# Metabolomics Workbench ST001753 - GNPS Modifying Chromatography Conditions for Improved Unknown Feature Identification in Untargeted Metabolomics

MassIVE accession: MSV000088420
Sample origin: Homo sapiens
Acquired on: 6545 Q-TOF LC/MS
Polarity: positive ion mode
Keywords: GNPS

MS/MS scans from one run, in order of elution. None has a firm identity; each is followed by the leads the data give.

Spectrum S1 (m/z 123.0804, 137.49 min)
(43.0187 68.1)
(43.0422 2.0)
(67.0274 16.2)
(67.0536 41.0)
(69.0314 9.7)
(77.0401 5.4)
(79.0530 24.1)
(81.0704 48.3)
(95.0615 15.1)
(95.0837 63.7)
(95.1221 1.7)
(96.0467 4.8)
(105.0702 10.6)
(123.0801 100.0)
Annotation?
Ion formula probably C8H11O+. This spectrum alone may not be enough to confirm it.
Ranked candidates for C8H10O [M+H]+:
  7% 2-Methylbenzyl alcohol, Cc1ccccc1CO
  3% 3-methylbenzyl alcohol, Cc1cccc(CO)c1
  3% 2-Phenylethanol, OCCc1ccccc1
  87% something else
Assigned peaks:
  m/z 123.0801 C8H11O+ precursor
  m/z 105.0702 C8H9+ loss of H2O
  m/z 81.0704 C6H9+ loss of C2H2O
  m/z 67.0536 C5H7+ loss of C3H4O
  m/z 43.0187 C2H3O+ loss of C6H8

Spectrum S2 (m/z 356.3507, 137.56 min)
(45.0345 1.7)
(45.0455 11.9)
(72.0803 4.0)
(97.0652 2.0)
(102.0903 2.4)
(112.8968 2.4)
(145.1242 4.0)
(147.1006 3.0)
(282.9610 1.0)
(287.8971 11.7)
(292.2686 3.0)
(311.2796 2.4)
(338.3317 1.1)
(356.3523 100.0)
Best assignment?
Small ions: 97.0652 C6H9O+, 72.0803 C4H10N+. No formula scored well. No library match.

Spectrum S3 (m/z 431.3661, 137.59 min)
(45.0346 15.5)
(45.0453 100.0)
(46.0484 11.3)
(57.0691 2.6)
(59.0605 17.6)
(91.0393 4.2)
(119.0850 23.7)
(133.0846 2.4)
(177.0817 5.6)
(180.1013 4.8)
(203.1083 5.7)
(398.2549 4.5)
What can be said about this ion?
Small ions: 119.0850 C9H11+, 59.0605 C2H7N2+. No formula scored well. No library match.
